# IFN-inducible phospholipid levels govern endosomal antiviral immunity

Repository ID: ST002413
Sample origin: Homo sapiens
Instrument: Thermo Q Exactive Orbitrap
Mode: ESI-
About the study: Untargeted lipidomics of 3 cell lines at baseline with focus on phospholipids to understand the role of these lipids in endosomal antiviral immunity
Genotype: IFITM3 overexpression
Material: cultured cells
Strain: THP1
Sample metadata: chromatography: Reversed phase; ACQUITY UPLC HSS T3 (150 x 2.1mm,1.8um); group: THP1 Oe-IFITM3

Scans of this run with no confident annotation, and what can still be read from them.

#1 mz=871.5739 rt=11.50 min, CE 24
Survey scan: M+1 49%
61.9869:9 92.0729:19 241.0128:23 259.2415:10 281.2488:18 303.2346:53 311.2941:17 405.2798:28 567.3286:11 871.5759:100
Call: Composition C47H84O12P-; not identified further.

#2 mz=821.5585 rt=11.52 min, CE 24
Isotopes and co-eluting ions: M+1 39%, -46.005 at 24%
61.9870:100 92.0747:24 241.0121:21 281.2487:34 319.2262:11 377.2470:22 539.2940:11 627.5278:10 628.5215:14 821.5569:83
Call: Best ion formula, uncertain: C43H82O12P-.

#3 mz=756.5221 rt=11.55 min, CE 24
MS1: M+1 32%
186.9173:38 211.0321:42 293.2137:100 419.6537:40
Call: Best ion formula, uncertain: C41H75NO9P-.

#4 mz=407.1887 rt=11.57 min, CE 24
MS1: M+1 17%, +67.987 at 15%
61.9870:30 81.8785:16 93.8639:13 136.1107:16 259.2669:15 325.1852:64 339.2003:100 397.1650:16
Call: Best ion formula, uncertain: C20H32NaO5S-. This ion alone may not settle the call. Confidence 0.67.

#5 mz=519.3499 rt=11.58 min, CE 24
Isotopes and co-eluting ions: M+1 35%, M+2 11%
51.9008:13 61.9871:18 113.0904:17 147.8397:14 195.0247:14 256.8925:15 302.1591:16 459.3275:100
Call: Precursor loses C2H4O2 to 459.3275. Candidate ion formulas, none certain: C34H47O4-, score 0.38; C26H51N2O6S-, score 0.11. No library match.

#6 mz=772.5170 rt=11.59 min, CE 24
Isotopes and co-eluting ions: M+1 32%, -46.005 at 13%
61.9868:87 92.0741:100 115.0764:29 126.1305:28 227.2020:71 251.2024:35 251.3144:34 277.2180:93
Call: Peaks explained: 277.2180 C18H29O2-, 251.2024 C16H27O2-, 227.2020 C14H27O2-. Best ion formula, uncertain: C41H75NO10P-. Much of the strong signal is not assigned to this ion.

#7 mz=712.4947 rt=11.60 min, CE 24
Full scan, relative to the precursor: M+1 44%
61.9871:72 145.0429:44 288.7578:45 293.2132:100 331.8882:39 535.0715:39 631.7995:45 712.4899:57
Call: Best ion formula, uncertain: C39H71NO8P-.

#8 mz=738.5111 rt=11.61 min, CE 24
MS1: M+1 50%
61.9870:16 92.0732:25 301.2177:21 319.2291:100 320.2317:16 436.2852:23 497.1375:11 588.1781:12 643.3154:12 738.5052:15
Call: Composition C41H73NO8P-; not identified further. Likely class: Glycerophospholipids. A better scan would help confirm this. Confidence 0.95.

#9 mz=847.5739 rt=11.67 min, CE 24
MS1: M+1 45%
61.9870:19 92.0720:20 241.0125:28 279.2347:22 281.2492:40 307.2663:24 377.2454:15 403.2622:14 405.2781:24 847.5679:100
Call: Best ion formula, uncertain: C45H84O12P-.

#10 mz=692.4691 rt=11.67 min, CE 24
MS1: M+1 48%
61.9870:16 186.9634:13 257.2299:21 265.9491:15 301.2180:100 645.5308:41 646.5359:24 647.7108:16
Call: Best ion formula, uncertain: C39H67NO7P-. A better scan would help confirm this.

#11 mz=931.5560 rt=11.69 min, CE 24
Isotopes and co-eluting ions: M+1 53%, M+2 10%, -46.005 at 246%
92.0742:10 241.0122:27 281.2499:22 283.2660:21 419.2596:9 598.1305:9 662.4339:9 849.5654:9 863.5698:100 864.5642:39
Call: Composition C46H85NaO15P-; not identified further. This ion alone may not settle the call.

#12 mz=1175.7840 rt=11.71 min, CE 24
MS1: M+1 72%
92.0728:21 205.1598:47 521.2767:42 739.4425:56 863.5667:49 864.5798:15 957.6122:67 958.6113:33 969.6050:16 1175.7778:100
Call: Composition C73H107O12-; not identified further. A better scan would help confirm this.

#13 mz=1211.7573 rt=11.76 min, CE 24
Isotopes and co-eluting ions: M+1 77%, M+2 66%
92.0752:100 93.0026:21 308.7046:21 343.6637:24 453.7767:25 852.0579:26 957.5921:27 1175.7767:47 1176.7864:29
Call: Precursor loses HCl to 1175.7767. Best ion formula, uncertain: C73H108ClO12-. This ion alone may not settle the call. Much of the strong signal is not assigned to this ion.

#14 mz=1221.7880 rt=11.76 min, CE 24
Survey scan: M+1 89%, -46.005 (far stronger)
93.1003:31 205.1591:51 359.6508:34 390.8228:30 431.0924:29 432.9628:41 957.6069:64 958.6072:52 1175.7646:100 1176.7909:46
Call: Composition C74H109O14-; not identified further. This ion alone may not settle the call.

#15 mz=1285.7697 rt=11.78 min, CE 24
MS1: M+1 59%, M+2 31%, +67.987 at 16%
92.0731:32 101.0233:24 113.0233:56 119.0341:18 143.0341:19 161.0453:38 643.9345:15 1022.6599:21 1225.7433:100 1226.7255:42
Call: Precursor loses C2H4O2 to 1225.7433. Best ion formula, uncertain: C62H113N2O25-. This ion alone may not settle the call. Confidence 0.68.

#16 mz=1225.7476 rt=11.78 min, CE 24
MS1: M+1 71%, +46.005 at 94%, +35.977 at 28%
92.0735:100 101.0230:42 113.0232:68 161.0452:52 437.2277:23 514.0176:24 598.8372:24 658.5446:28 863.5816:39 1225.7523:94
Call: Best ion formula, uncertain: C60H109N2O23-.

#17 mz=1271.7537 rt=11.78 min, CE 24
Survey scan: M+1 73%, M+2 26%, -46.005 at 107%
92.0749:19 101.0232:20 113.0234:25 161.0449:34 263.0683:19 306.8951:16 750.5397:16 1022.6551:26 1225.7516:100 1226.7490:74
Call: Best ion formula, uncertain: C61H111N2O25-. This ion alone may not settle the call.

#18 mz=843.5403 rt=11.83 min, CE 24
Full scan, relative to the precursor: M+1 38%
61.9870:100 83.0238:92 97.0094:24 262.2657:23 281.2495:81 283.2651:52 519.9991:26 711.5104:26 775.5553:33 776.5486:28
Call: Best ion formula, uncertain: C43H81NaO12P-. This ion alone may not settle the call.

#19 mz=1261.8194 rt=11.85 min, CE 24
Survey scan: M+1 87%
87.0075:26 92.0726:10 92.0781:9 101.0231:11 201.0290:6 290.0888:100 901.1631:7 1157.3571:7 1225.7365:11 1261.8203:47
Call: Tentatively GM3 d18:1/24:1, CCCCCCCCC=CCCCCCCCCCCCCCC(=O)NC(COC1OC(CO)C(OC2OC(CO)C(O)C(OC3(C(=O)O)CC(O)C(NC(C)=O)C(C(O)C(O)CO)O3)C2O)C(O)C1O)C(O)C=CCCCCCCCCCCCCC or a related isomer (C65H118N2O21, [M-H]-). Likely class: Sphingolipids. Confidence 0.51.
Possible structures for C65H118N2O21 [M-H]- (probability): GM3 d18:1/24:1, CCCCCCCCC=CCCCCCCCCCCCCCC(=O)NC(COC1OC(CO)C(OC2OC(CO)C(O)C(OC3(C(=O)O)CC(O)C(NC(C)=O)C(C(O)C(O)CO)O3)C2O)C(O)C1O)C(O)C=CCCCCCCCCCCCCC, p=16%; GM3 d20:1/22:1, CCCCCCCCC=CCCCCCCCCCCCC(=O)NC(COC1OC(CO)C(OC2OC(CO)C(O)C(OC3(C(=O)O)CC(O)C(NC(C)=O)C(C(O)C(O)CO)O3)C2O)C(O)C1O)C(O)C=CCCCCCCCCCCCCCCC, p=8%; CCCCCCCCC=CCCCCCC(=O)NC(COC1OC(CO)C(OC2OC(CO)C(O)C(OC3(C(=O)O)CC(O)C(NC(C)=O)C(C(O)C(O)CO)O3)C2O)C(O)C1O)C(O)C=CCCCCCCCCCCCCCCCCCCCCC, p=5%; CCCCCC=CC=CCCCCCCCCC(=O)NC(COC1OC(CO)C(OC2OC(CO)C(O)C(OC3(C(=O)O)CC(O)C(NC(C)=O)C(C(O)C(O)CO)O3)C2O)C(O)C1O)C(O)CCCCCCCCCCCCCCCCCCCCC, p=4%; other, p=67%

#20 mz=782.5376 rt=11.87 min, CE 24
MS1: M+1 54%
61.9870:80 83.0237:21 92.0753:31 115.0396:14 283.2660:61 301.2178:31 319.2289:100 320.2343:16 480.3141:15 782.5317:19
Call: Composition C43H77NO9P-; not identified further. A better scan would help confirm this.

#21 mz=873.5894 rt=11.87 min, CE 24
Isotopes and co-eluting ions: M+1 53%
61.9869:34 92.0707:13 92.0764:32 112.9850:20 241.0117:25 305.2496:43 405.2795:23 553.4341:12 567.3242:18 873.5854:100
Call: Best ion formula, uncertain: C47H86O12P-. Likely class: Glycerophospholipids. Confidence 0.85.

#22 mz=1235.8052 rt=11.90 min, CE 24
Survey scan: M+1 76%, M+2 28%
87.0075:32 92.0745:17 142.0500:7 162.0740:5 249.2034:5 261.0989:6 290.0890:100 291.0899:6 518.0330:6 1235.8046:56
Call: C63H115N2O21-; most likely C63H116N2O21 as [M-H]-. No structure assigned. Likely class: Sphingolipids. Confidence 0.94.
Possible structures for C63H116N2O21 [M-H]- (probability): GM3 d18:1/22:0, CCCCCCCCCCCCCC=CC(O)C(COC1OC(CO)C(OC2OC(CO)C(O)C(OC3(C(=O)O)CC(O)C(NC(C)=O)C(C(O)C(O)CO)O3)C2O)C(O)C1O)NC(=O)CCCCCCCCCCCCCCCCCCCCC, p=20%; GM3 d20:0/20:1, CCCCCCCCC=CCCCCCCCCCC(=O)NC(COC1OC(CO)C(OC2OC(CO)C(O)C(OC3(C(=O)O)CC(O)C(NC(C)=O)C(C(O)C(O)CO)O3)C2O)C(O)C1O)C(O)CCCCCCCCCCCCCCCCC, p=15%; CCCCCCCCCCCCCCCCCC=CC(O)C(COC1OC(CO)C(OC2OC(CO)C(O)C(OC3(C(=O)O)CC(O)C(NC(C)=O)C(C(O)C(O)CO)O3)C2O)C(O)C1O)NC(=O)CCCCCCCCCCCCCCCCC, p=4%; CCCCCCCCCCCCCCCCCCCC=CC(O)C(COC1OC(CO)C(OC2OC(CO)C(O)C(OC3(C(=O)O)CC(O)C(NC(C)=O)C(C(O)C(O)CO)O3)C2O)C(O)C1O)NC(=O)CCCCCCCCCCCCCCC, p=4%; CCCCCCCCCCCC=CC(O)C(COC1OC(CO)C(OC2OC(CO)C(O)C(OC3(C(=O)O)CC(O)C(NC(C)=O)C(C(O)C(O)CO)O3)C2O)C(O)C1O)NC(=O)CCCCCCCCCCCCCCCCCCCCCCC, p=3%; other, p=54%

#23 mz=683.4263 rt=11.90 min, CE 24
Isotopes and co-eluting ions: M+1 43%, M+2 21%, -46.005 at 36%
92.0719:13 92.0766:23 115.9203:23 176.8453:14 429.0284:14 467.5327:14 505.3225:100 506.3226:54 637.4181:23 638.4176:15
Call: Precursor loses CH2O2 to 637.4181. Formula: undetermined. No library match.

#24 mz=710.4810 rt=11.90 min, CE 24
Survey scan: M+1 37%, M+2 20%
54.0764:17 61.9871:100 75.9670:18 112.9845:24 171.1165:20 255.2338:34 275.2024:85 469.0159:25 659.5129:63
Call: Best ion formula, uncertain: C39H69NO8P-. A better scan would help confirm this.

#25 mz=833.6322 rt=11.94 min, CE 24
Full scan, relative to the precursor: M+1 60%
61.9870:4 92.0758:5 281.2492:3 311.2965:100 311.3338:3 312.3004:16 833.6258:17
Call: C46H90O10P-; most likely C46H91O10P as [M-H]-. No structure assigned. Likely class: Glycerophospholipids. Confidence 0.85.

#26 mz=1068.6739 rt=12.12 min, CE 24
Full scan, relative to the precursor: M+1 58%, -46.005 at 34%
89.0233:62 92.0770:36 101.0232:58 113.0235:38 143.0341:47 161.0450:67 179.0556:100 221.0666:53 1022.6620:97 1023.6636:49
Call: Composition C53H98NO20-; not identified further.

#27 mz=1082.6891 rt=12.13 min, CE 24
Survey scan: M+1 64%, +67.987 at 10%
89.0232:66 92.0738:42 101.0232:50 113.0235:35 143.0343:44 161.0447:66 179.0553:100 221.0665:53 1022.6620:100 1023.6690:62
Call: Best ion formula, uncertain: C54H100NO20-. This ion alone may not settle the call.

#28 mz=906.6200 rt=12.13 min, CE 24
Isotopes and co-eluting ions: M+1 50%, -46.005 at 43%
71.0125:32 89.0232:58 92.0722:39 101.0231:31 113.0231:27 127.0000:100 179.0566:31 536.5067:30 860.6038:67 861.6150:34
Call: Peaks explained: 536.5067 C34H66NO3-, 179.0566 C6H11O6-, 92.0722 C3H10NO2-. Best ion formula, uncertain: C47H88NO15-.

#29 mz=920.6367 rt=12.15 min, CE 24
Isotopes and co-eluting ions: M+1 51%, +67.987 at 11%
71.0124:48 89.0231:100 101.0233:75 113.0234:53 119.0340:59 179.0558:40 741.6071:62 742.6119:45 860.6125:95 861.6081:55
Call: Precursor loses C2H4O2 to 860.6125. Fragment formulas: 860.6125 C46H86NO13-, 741.6071 C47H81O6-, 179.0558 C6H11O6-. C48H90NO15-; most likely C46H87NO13 as [M+CH3COO]-. No structure assigned.

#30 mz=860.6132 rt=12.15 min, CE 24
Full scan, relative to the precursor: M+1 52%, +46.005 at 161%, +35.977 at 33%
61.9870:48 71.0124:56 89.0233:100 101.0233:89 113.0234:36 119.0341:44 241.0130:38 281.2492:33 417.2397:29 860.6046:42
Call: Best ion formula, uncertain: C46H86NO13-.

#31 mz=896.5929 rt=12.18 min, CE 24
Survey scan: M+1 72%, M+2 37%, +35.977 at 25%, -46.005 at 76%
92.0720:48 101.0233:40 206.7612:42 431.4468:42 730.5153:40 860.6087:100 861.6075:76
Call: Best ion formula, uncertain: C46H87ClNO13-. This ion alone may not settle the call.

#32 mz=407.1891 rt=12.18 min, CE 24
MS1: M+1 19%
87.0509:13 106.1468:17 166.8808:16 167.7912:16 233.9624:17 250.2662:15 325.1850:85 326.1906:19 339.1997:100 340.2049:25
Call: Best ion formula, uncertain: C20H32NaO5S-. This ion alone may not settle the call. Confidence 0.65.

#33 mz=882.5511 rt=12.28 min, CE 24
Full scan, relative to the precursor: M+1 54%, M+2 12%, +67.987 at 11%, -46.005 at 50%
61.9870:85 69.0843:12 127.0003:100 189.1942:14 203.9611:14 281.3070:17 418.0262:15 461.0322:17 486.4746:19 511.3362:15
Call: Best ion formula, uncertain: C45H82NNaO12P-. This ion alone may not settle the call.

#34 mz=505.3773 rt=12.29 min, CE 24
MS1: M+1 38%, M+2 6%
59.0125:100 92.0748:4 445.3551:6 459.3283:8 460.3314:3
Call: Candidate ion formulas, none certain: C28H49N4O4-, score 0.10. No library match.
